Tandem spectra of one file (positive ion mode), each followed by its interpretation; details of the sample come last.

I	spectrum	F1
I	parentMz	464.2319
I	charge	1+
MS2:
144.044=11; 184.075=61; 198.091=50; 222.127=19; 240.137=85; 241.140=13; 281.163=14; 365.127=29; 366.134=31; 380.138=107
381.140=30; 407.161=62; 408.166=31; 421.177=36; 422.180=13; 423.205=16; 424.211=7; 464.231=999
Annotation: Tentative formulas, best first: C30H30N3O2+ 0.56. Top candidate: [M+H]+ of C30H29N3O2. Assuming C30H30N3O2+: fragment formulas: 423.205 C28H27N2O2+, 380.138 C24H18N3O2+, 365.127 C24H17N2O2+, 281.163 C18H21N2O+, 240.137 C16H18NO+, 222.127 C16H16N+, 198.091 C13H12NO+, 184.075 C12H10NO+, 144.044 C9H6NO+. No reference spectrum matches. tR 7.2 min.

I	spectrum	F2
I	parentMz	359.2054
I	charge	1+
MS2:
83.085=93 = C6H11+; 89.059=468 = C4H9O2+; 101.096=127 = C6H13O+; 145.122=149 = C8H17O2+; 151.075=264 = C9H11O2+; 153.090=113 = C9H13O2+; 179.070=196 = C10H11O3+ loss of C8H20O4; 197.080=999 = C10H13O4+ loss of C8H18O3; 223.096=139; 239.126=115 = C13H19O4+ loss of C5H12O3
256.226=295; 285.131=127; 299.126=92; 299.161=97; 313.176=114; 315.191=109; 341.171=299; 341.208=251
Annotation: Best ion formula, uncertain: C18H31O7+. (p = 0.55). tR 7.3 min.

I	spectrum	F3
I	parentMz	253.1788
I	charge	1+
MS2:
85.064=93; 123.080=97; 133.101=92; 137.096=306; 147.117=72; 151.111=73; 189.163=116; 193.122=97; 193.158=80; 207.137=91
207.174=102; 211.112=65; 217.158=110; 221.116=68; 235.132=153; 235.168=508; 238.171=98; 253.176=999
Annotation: Mass differences fit H2O to 235.168, 2 H2O to 217.158, CH2O2 to 207.174, CH2O2 + H2O to 189.163. Fragments with one fitting formula: 151.111 C10H15O+, 147.117 C11H15+, 137.096 C9H13O+, 133.101 C10H13+, 123.080 C8H11O+, 85.064 C5H9O+. No formula scored well. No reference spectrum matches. tR 7.5 min.

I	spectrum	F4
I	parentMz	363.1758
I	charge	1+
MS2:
99.043=31 = C5H7O2+; 101.059=15 = C5H9O2+; 123.080=16 = C8H11O+; 193.084=23 = C9H14NaO3+ loss of C9H14O3; 207.099=15 = C10H16NaO3+ loss of C8H12O3; 233.114=13 = C12H18NaO3+ loss of C6H10O3; 275.161=25 = C15H24NaO3+ loss of C3H4O3; 283.153=19 = C15H23O5+ loss of C3H5NaO; 303.155=66 = C16H24NaO4+ loss of C2H4O2; 303.192=15
317.172=30; 317.208=13; 319.187=23 = C17H28NaO4+ loss of CO2; 327.193=15; 331.149=22; 345.166=40 = C18H26NaO5+ loss of H2O; 345.203=44; 363.175=999 = C18H28NaO6+ (precursor)
Annotation: Best ion formula, uncertain: C18H28NaO6+. This scan alone may not settle the call. (p = 0.81). tR 7.0 min.

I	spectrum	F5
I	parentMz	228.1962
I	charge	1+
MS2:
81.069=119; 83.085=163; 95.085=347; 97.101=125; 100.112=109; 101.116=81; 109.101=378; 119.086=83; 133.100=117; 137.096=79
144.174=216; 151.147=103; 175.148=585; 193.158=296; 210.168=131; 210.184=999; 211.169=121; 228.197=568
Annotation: Mass differences fit NH3 to 211.169, H2O to 210.184, H2O + NH3 to 193.158. Fragments with one fitting formula: 151.147 C11H19+, 144.174 C9H22N+, 109.101 C8H13+, 100.112 C6H14N+, 97.101 C7H13+, 95.085 C7H11+, 83.085 C6H11+, 81.069 C6H9+. No formula scored well. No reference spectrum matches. tR 7.2 min.

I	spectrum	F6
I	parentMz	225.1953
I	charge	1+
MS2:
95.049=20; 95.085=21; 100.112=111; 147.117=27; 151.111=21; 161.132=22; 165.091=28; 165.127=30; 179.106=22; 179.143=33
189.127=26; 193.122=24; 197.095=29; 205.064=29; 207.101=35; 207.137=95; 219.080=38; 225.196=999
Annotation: Tentatively Dicyclohexylurea, O=C(NC1CCCCC1)NC1CCCCC1 or a related isomer (C13H24N2O, [M+H]+). tR 7.5 min.

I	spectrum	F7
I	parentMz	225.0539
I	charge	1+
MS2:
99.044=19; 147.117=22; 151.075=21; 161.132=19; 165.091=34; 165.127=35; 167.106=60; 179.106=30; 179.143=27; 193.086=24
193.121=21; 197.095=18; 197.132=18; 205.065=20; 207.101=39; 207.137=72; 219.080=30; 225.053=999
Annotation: Fragments with one fitting formula: 151.075 C9H11O2+, 99.044 C5H7O2+. No formula scored well. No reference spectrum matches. tR 6.9 min.

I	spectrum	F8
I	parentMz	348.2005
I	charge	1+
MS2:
113.059=999 = C6H9O2+; 215.069=23; 256.262=36; 330.172=46; 330.210=33
Annotation: Best ion formula, uncertain: C16H30NO7+. This scan alone may not settle the call. (p = 0.83). tR 7.6 min.

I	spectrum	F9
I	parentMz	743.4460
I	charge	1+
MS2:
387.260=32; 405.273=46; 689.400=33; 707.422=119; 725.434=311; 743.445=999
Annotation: Mass differences fit H2O to 725.434. Tentative formulas, best first: C41H63N2O10+ 0.27. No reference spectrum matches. tR 6.9 min.

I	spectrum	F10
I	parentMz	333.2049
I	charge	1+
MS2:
121.101=15 = C9H13+; 151.075=15 = C9H11O2+ loss of C11H18O2; 161.096=17 = C11H13O+ loss of C9H16O3; 175.111=17 = C12H15O+ loss of C8H14O3; 251.179=29; 259.170=14; 269.189=69 = C19H25O+ loss of CH2O2 + H2O; 273.147=27 = C17H21O3+ loss of C3H8O; 273.184=19 = C18H25O2+ loss of C2H4O2; 287.165=28
287.201=65; 297.149=19; 297.185=47; 301.142=17; 315.125=15; 315.160=52; 315.194=338 = C20H27O3+ loss of H2O; 333.205=999 = C20H29O4+ (precursor)
Annotation: Likely formula C20H28O4 ([M+H]+, ion C20H29O4+). (p = 0.79). tR 7.1 min.
Ranked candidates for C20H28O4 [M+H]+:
Marrubiin, CC1CC2OC(=O)C3(C)CCCC(C)(C23)C1(O)CCc1ccoc1 0.26
something else 0.74

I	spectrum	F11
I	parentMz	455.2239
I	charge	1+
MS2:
125.096=10 = C8H13O+; 171.101=8; 189.112=22 = C9H17O4+; 193.083=6; 197.078=6; 209.078=8; 211.094=230 = C9H16NaO4+; 212.097=6; 245.138=67 = C12H21O5+; 267.120=254 = C12H20NaO5+ loss of C9H16O4
268.123=6; 281.099=5; 309.130=16 = C14H22NaO6+ loss of C7H14O3; 395.166=8; 423.196=6; 455.225=999 = C21H36NaO9+ (precursor)
Annotation: Best ion formula, uncertain: C21H36NaO9+. tR 6.8 min.

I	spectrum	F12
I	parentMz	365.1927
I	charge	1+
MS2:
193.083=27 = C9H14NaO3+ loss of C9H16O3; 207.099=19; 209.079=17 = C11H13O4+ loss of C7H17NaO2; 221.114=21 = C11H18NaO3+ loss of C7H12O3; 235.129=24 = C12H20NaO3+ loss of C6H10O3; 251.088=22 = C11H16NaO5+ loss of C7H14O; 251.125=20 = C12H20NaO4+ loss of C6H10O2; 261.145=22 = C14H22NaO3+ loss of C4H8O3; 291.155=17 = C15H24NaO4+ loss of C3H6O2; 303.191=18 = C17H28NaO3+ loss of CH2O3
305.135=25 = C15H22NaO5+ loss of C3H8O; 305.170=73 = C16H26NaO4+ loss of C2H4O2; 319.188=25; 333.129=18; 333.166=24 = C17H26NaO5+ loss of CH4O; 347.181=45 = C18H28NaO5+ loss of H2O; 347.218=21; 365.190=999 = C18H30NaO6+ (precursor)
Annotation: Best ion formula, uncertain: C18H30NaO6+. (p = 0.58). tR 6.9 min.

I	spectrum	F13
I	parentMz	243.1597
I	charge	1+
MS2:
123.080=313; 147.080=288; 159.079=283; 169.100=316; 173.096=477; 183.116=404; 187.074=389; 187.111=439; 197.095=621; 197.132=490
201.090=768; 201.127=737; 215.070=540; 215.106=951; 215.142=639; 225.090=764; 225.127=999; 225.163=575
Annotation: Fragments with one fitting formula: 169.100 C13H13+, 123.080 C8H11O+. No formula scored well. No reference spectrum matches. tR 6.7 min.

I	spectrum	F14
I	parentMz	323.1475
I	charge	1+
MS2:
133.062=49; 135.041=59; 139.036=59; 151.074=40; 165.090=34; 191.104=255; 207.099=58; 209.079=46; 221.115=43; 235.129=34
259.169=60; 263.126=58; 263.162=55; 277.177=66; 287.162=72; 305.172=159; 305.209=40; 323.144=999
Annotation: Mass differences fit C2H4O2 to 263.126. No formula scored well. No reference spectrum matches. tR 6.7 min.

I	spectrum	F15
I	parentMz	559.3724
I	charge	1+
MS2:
523.351=10; 541.362=279 = C32H49N2O5+ loss of H2O; 542.365=102; 543.367=7; 559.372=999 = C32H51N2O6+ (precursor)
Annotation: Best ion formula, uncertain: C32H51N2O6+. (p = 0.57). tR 6.8 min.
Ranked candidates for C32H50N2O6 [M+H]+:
CC1CC(C)CC(C)C(O)C(C#N)=CC=CCC(C2CCCC2C(=O)N2CCOCC2)OC(=O)CC(O)C(C)C1 0.12
CC1(C)CC(C(CC(=O)O)NC(=O)CON=C2C=C3CCC4C(CCC5(C)C4CCC5(C)O)C3(C)CC2)CCO1 0.04
something else 0.84

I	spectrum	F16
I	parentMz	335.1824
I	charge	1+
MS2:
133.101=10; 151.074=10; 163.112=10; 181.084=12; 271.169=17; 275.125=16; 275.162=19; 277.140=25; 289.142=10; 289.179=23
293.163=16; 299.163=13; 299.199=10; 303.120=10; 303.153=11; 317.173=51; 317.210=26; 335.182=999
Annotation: Best ion formula, uncertain: C17H28NaO5+. This scan alone may not settle the call. tR 6.9 min.

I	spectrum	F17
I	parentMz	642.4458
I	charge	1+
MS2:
98.096=87 = C6H12N+; 122.096=60 = C8H12N+; 148.112=59 = C10H14N+; 150.127=132 = C10H16N+; 162.127=74 = C11H16N+; 164.143=297 = C11H18N+; 166.122=575 = C10H16NO+; 168.138=129 = C10H18NO+; 182.153=124 = C11H20NO+; 272.200=259 = C18H26NO+
290.210=270 = C18H28NO2+; 300.195=70 = C19H26NO2+; 318.205=137 = C19H28NO3+; 527.345=77 = C31H47N2O5+ loss of C6H13NO; 606.424=363 = C37H56N3O4+ loss of 2 H2O; 624.434=999 = C37H58N3O5+ loss of H2O; 625.435=57; 642.445=722 = C37H60N3O6+ (precursor)
Annotation: Likely formula C37H59N3O6 ([M+H]+, ion C37H60N3O6+). (p = 0.70). tR 7.6 min.

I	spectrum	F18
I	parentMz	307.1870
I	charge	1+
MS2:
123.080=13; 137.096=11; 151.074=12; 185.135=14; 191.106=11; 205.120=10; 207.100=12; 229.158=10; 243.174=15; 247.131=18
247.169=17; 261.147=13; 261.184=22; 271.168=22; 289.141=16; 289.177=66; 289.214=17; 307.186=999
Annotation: Best ion formula, uncertain: C16H28NaO4+. Another ion of the same compound would help confirm this. tR 7.3 min.

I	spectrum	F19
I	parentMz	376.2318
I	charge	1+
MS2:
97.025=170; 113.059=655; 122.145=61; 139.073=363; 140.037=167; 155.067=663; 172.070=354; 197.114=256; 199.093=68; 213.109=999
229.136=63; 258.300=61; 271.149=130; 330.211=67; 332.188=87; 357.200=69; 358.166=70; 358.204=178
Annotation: Best ion formula, uncertain: C18H34NO7+. Another ion of the same compound would help confirm this. tR 7.6 min.

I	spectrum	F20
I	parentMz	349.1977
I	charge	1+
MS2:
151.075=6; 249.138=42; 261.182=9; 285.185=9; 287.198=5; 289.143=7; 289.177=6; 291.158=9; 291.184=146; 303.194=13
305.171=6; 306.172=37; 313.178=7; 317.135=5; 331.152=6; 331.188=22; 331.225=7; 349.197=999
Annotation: Best ion formula, uncertain: C18H30NaO5+. This scan alone may not settle the call. tR 7.1 min.

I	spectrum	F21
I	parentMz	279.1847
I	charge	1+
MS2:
236.130=826 = C16H16N2+•; 237.137=999 = C16H17N2+ loss of C3H6; 238.141=108; 279.184=377 = C19H23N2+ (precursor)
Annotation: Likely formula C19H22N2 ([M+H]+, ion C19H23N2+). (p = 0.90). tR 6.8 min.

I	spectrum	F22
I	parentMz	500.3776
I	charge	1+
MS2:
57.033=34; 59.049=623 = C3H7O+; 99.080=47 = C6H11O+; 101.095=39; 115.075=85 = C6H11O2+; 117.091=999 = C6H13O2+; 135.102=32; 175.132=289 = C9H19O3+; 233.179=63
Annotation: [M+NH4]+ of C24H50O9, probably PPG (8), CC(O)COC(C)COC(C)COC(C)COC(C)COC(C)COC(C)COC(C)CO. Likely class: Organooxygen compounds. (p = 0.71). tR 7.1 min.
Ranked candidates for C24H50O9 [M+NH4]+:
PPG (8), CC(O)COC(C)COC(C)COC(C)COC(C)COC(C)COC(C)COC(C)CO 0.71
CC(O)COC(C)COC(C)COC(C)COCC(C)OCC(C)OCC(C)OCC(C)O 0.06
something else 0.23

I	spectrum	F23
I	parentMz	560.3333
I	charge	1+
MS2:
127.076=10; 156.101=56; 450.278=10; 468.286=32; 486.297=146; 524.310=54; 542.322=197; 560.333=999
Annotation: Mass differences fit H2O to 542.322. Tentative formulas, best first: C28H51NO8P+ 0.76; C33H47NNaO5+ 0.24. Top candidate: [M+H]+ of C28H50NO8P. Assuming C28H51NO8P+: assigned ions: 542.322 C28H49NO7P+, 524.310 C28H47NO6P+, 486.297 C25H45NO6P+, 468.286 C25H43NO5P+, 156.101 C8H14NO2+. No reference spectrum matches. tR 6.7 min.

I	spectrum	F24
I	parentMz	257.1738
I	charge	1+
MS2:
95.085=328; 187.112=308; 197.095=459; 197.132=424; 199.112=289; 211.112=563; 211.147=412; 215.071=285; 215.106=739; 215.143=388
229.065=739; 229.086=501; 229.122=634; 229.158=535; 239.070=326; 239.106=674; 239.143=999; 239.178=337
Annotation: Best ion formula, uncertain: C14H25O4+. This spectrum alone may not be enough to confirm it. tR 7.4 min.

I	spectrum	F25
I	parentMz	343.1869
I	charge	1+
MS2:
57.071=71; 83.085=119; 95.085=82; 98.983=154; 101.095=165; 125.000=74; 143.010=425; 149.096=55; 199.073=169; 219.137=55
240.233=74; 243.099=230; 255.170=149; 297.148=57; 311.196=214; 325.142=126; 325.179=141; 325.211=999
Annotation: Best ion formula, uncertain: C14H32O7P+. tR 7.3 min.

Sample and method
Source given for the study: environmental samples
MS platform: LTQ Orbitrap Elite
Material: sea spray aerosol on filter
Data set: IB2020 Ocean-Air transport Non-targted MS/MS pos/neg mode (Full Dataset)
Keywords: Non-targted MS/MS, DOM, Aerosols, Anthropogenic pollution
